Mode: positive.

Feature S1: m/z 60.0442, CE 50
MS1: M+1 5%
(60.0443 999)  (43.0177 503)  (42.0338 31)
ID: Losses from the precursor: NH3 to 43.0177. Peaks explained: 43.0177 C2H3O+, 42.0338 C2H4N+. The ion is C2H6NO+. Likely class: Carboximidic acids and derivatives. (p = 1.00). Retention 0.8 min.

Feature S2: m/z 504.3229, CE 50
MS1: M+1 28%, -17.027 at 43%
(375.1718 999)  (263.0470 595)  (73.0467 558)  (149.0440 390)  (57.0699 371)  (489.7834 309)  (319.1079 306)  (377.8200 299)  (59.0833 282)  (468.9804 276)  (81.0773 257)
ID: Tentative composition C29H44NO6+. The selected precursor is its M+2 isotope peak. Retention 0.8 min.

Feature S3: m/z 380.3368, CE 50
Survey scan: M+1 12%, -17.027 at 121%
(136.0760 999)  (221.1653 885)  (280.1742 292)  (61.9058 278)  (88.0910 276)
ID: Tentative composition C20H46NO5+. A better scan would help confirm this. Much of the strong signal is not assigned to this ion. Retention 0.8 min.

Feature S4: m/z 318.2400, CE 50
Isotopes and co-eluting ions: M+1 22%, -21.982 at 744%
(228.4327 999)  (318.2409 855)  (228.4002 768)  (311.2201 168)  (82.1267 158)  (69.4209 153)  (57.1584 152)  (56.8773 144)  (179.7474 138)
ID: The ion is C18H33NNaO2+. This ion alone may not settle the call. Much of the strong signal is not assigned to this ion. Retention 0.8 min.

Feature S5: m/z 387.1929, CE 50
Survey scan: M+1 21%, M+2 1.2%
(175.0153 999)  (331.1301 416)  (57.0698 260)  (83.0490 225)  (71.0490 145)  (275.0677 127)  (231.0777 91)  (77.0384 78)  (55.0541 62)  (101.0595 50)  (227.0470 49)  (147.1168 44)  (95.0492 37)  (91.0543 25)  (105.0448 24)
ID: Losses from the precursor: C4H8 to 331.1301. Tentative composition C21H27N2O5+. Retention 0.8 min.

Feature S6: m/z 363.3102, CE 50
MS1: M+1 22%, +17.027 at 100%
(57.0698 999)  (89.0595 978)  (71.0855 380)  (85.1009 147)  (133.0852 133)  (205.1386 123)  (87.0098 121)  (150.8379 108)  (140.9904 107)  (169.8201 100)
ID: [M+H]+ of C20H42O5; probably 3,6,9,12-Tetraoxatetracosan-1-ol, CCCCCCCCCCCCOCCOCCOCCOCCO or a near isomer. Likely class: Organooxygen compounds. (p = 0.87). Retention 0.8 min.
Possible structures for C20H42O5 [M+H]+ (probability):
  3,6,9,12-Tetraoxatetracosan-1-ol, CCCCCCCCCCCCOCCOCCOCCOCCO, p=0.87
  other, p=0.13

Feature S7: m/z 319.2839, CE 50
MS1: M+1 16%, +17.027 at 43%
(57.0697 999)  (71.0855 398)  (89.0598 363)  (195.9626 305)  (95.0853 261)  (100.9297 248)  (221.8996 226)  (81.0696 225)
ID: Fragments: 95.0853 C7H11+, 81.0696 C6H9+, 71.0855 C5H11+, 57.0697 C4H9+. Ion C18H39O4+, likely [M+H]+ of C18H38O4; structure open. (p = 0.78). Retention 0.7 min.
Possible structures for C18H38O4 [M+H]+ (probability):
  Triethylene Glycol Monododecyl Ether, CCCCCCCCCCCCOCCOCCOCCO, p=0.20
  other, p=0.80

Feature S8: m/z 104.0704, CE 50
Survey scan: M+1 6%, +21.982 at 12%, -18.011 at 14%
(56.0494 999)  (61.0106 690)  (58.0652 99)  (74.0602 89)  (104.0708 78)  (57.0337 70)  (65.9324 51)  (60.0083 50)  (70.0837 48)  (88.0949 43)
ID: Ion C4H10NO2+, likely [M+H]+ of C4H9NO2; structure open. (p = 0.85). Retention 0.8 min.
Possible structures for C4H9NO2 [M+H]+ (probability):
  (3-aminooxetan-3-yl)methanol, NC1(CO)COC1, p=0.11
  other, p=0.89

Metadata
Source: Escherichia coli
Mass spectrometer: Thermo Orbitrap Exploris 240
Run details: strain: clinical isolate; material: culture supernatant; dose: 4x MIC; time: 0 h
Title: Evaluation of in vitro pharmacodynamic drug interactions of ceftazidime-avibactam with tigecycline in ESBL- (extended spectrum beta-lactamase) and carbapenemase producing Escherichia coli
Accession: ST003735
